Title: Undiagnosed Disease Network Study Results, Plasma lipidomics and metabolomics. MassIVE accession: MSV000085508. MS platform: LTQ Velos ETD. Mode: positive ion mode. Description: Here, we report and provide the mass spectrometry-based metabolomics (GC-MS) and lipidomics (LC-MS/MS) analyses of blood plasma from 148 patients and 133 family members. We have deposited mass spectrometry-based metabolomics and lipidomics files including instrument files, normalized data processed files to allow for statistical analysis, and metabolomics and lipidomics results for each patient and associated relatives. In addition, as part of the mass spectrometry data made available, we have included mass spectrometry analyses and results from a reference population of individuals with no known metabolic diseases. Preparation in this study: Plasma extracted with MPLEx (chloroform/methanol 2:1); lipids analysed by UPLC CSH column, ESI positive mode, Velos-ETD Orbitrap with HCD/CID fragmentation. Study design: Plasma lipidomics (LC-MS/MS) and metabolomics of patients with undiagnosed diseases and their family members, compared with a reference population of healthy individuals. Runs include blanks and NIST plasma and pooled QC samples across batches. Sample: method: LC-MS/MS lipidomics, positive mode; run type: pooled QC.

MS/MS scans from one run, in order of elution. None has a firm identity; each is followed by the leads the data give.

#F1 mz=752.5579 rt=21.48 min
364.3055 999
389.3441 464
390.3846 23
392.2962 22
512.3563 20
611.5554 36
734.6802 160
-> Ion formula probably C43H79NO7P+. This scan alone may not settle the call.

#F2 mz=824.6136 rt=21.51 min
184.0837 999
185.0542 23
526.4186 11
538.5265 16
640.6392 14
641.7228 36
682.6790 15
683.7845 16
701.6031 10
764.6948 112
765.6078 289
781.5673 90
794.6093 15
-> Ion formula probably C47H87NO8P+. This scan alone may not settle the call. Much of the strong signal is not assigned to this ion.

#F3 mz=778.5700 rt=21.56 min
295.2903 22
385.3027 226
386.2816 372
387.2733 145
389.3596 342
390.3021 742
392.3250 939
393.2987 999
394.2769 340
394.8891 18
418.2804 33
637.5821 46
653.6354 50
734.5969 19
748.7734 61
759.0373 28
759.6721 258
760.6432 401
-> Ion formula probably C45H81NO7P+. Class: Glycerophospholipids. This scan alone may not settle the call.
Peak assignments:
m/z 393.2987 C24H41O4+
m/z 390.3021 C24H40NO3+
m/z 386.2816 C21H41NO3P+

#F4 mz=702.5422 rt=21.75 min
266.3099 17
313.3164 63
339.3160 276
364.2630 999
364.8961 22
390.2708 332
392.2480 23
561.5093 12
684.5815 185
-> Ion formula C39H77NO7P+; adduct and structure open. Class: Glycerophospholipids. This scan alone may not settle the call.

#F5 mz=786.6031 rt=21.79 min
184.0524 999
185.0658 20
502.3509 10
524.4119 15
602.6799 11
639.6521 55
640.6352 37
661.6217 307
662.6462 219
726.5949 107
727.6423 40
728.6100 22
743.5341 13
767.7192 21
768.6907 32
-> Ion formula probably C44H85NO8P+.
Peak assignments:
m/z 662.6462 C43H84NO3+

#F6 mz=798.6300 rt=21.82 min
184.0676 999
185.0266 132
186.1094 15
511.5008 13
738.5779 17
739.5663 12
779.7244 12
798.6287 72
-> Ion formula probably C46H87NO7P+. What was isolated is the M+2 isotope of that ion.

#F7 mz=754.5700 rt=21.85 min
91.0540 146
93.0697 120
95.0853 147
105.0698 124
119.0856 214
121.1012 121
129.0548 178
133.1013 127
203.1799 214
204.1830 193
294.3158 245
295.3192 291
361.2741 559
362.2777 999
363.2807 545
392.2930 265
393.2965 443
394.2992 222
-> Small ions: 133.1013 C10H13+, 129.0548 C6H9O3+, 121.1012 C9H13+, 119.0856 C9H11+, 105.0698 C8H9+, 95.0853 C7H11+, 93.0697 C7H9+, 91.0540 C7H7+.

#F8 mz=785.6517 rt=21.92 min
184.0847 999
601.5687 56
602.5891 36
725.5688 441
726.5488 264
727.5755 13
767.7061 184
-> Probably SM 40:2;O2, C45H89N2O6P, as [M+H]+.
Peak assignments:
m/z 725.5688 C42H80NO6P+•
m/z 184.0847 C8H12N2O3+•
